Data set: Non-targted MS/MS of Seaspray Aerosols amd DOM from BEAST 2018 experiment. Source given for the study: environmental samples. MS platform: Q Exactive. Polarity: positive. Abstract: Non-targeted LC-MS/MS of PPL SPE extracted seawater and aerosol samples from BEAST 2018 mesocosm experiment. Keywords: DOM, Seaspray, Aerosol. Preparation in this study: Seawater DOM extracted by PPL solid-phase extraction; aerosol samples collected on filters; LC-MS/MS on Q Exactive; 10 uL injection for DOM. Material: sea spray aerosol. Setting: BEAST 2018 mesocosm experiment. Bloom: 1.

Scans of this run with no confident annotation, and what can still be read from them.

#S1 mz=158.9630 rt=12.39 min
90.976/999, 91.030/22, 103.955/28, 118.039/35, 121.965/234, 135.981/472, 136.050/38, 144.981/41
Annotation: Reads as inorganic or metal-containing ion.

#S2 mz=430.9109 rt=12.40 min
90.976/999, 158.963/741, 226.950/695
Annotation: Likely salt cluster ion: C6H6O12Na7+.

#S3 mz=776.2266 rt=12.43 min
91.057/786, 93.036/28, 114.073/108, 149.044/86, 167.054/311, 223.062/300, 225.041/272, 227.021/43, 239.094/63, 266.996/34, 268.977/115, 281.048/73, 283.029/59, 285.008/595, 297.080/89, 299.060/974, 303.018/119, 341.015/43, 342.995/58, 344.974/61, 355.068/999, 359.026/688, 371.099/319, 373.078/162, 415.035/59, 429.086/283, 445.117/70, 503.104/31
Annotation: Reads as siloxane background ion.

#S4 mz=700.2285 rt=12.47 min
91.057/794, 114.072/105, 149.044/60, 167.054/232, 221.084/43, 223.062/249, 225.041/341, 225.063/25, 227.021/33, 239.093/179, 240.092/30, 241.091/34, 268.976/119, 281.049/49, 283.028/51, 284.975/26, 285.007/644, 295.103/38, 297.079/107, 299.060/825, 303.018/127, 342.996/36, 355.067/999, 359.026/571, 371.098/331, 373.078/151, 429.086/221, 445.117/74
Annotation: Reads as siloxane background ion.

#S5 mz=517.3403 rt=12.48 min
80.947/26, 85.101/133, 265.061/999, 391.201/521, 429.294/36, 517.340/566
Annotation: Ion formula probably C31H50O4P+. Class: Organic phosphoric acids and derivatives.
Peaks: 517.340 C31H50O4P+ (precursor); 391.201 C22H32O4P+; 265.061 C13H14O4P+; 85.101 C6H13+

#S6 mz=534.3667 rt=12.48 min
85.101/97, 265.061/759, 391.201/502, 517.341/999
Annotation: Ion formula probably C31H53NO4P+. Class: Organic phosphoric acids and derivatives.
Peaks: 517.341 C31H50O4P+ loss of NH3; 391.201 C22H32O4P+; 265.061 C13H14O4P+; 85.101 C6H13+

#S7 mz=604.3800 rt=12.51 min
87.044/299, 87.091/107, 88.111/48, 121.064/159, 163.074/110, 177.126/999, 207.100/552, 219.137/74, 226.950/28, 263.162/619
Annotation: [M+NH4]+ of C34H50O8, probably Cc1cc(CCC(=O)OCCOCCOCCOC(=O)CCc2cc(C)c(O)c(C(C)(C)C)c2)cc(C(C)(C)C)c1O. Class: Benzene and substituted derivatives.
Peaks: 263.162 C16H23O3+ from *CCOC(=O)CCc1cc(C)c(O)c(C(C)(C)C)c1; 219.137 C14H19O2+ from *C(=O)CCc1cc(C)c(O)c(C(C)(C)C)c1; 207.100 C12H15O3+; 177.126 C12H17O+ from *Cc1cc(C)c(O)c(C(C)(C)C)c1; 163.074 C10H11O2+; 121.064 C8H9O+; 87.044 C4H7O2+
Ranked candidates for C34H50O8 [M+NH4]+: Cc1cc(CCC(=O)OCCOCCOCCOC(=O)CCc2cc(C)c(O)c(C(C)(C)C)c2)cc(C(C)(C)C)c1O: 0.84; other: 0.16

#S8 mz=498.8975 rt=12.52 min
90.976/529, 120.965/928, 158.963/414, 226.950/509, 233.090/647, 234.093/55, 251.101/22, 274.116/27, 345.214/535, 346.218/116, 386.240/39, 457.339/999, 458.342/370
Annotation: Likely salt cluster ion: C7H3O10F6Na6+. A better scan would help confirm this.
